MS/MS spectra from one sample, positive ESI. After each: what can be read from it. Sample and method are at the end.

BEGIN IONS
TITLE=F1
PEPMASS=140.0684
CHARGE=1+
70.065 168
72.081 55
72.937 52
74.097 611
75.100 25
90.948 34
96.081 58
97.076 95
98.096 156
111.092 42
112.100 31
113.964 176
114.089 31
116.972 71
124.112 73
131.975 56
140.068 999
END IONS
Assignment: Small ions: 72.081 C4H10N+, 70.065 C4H8N+. Eluted at 4.8 min.

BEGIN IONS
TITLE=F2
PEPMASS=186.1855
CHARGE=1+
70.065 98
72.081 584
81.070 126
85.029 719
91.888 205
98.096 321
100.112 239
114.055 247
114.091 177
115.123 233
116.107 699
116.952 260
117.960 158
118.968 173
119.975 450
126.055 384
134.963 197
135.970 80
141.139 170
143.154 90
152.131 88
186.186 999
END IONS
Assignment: Likely formula C11H23NO ([M+H]+, ion C11H24NO+). Eluted at 4.8 min.

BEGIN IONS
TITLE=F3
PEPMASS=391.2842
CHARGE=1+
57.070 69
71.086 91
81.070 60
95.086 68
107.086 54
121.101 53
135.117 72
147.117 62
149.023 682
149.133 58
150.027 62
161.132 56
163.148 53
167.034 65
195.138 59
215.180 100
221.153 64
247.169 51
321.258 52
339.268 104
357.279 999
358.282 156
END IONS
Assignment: Likely formula C24H38O4 ([M+H]+, ion C24H39O4+). Eluted at 4.9 min.

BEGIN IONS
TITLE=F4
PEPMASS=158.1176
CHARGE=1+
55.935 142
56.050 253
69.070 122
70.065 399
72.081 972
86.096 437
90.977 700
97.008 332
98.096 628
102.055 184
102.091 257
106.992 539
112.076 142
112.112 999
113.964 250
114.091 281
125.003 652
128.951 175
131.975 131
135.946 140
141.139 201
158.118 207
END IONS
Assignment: Likely formula C8H15NO2 ([M+H]+, ion C8H16NO2+). Estimated probability 0.81. Eluted at 4.8 min.
Peak assignments: 56.050: C3H6N+ (C5H10O2 lost) | 69.070: C5H9+ (C3H7NO2 lost) | 70.065: C4H8N+ (C4H8O2 lost) | 72.081: C4H10N+ (C4H6O2 lost) | 86.096: C5H12N+ (C3H4O2 lost) | 98.096: C6H12N+ (C2H4O2 lost) | 102.055: C4H8NO2+ (C4H8 lost) | 102.091: C5H12NO+ (C3H4O lost) | 112.076: C6H10NO+ (C2H6O lost) | 112.112: C7H14N+ (CH2O2 lost) | 114.091: C6H12NO+ (C2H4O lost) | 158.118: C8H16NO2+ precursor

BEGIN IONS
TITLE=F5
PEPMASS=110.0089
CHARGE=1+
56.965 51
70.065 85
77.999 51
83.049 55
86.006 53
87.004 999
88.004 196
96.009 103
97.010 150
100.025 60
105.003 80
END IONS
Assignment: Probably not a sample metabolite as such: magnesium adduct ion, MgC3H4NO2+. Estimated probability 0.94. Eluted at 4.8 min.

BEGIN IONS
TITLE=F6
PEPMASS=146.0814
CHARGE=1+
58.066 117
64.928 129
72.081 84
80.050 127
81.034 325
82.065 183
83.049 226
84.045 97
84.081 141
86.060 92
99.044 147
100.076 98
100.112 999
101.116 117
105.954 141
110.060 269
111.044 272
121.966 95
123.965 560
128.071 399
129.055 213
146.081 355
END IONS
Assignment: Mass differences fit NH3 to 129.055, H2O to 128.071, H2O + NH3 to 111.044, 2 H2O to 110.060. Small ions: 129.055 C6H9O3+, 128.071 C6H10NO2+, 100.076 C5H10NO+, 99.044 C5H7O2+, 86.060 C4H8NO+, 84.081 C5H10N+, 84.045 C4H6NO+, 83.049 C5H7O+, 82.065 C5H8N+, 80.050 C5H6N+, 72.081 C4H10N+, 58.066 C3H8N+. Eluted at 4.8 min.

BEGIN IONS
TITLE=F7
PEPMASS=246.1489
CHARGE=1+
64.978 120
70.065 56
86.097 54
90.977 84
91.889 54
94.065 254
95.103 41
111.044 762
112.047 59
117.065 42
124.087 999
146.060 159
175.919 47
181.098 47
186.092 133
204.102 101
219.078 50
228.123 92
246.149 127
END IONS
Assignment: Mass differences fit C3H6 to 204.102. Small ions: 124.087 C6H10N3+, 111.044 C6H7O2+, 94.065 C6H8N+, 86.097 C5H12N+, 70.065 C4H8N+. Eluted at 4.8 min.

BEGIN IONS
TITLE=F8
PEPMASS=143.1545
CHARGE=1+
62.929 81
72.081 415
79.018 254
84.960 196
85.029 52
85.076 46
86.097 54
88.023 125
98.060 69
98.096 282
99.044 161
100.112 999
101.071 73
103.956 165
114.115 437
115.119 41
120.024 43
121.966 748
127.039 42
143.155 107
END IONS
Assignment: Likely formula C8H18N2 ([M+H]+, ion C8H19N2+). Estimated probability 0.80. Eluted at 4.9 min.
Peak assignments: 72.081: C4H10N+ (C4H9N lost) | 85.076: C4H9N2+ (C4H10 lost) | 86.097: C5H12N+ (C3H7N lost) | 98.096: C6H12N+ (C2H7N lost) | 100.112: C6H14N+ (C2H5N lost) | 143.155: C8H19N2+ precursor

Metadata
Species: Lactobacillus rhamnosus
MS platform: Q Exactive
Preparation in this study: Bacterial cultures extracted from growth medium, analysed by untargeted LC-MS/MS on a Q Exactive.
Run details: strain: G000195375 | Lacticaseibacillus rhamnosus ATCC 8530
Title: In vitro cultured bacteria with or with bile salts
Keywords: Bile acids, Mono-culture
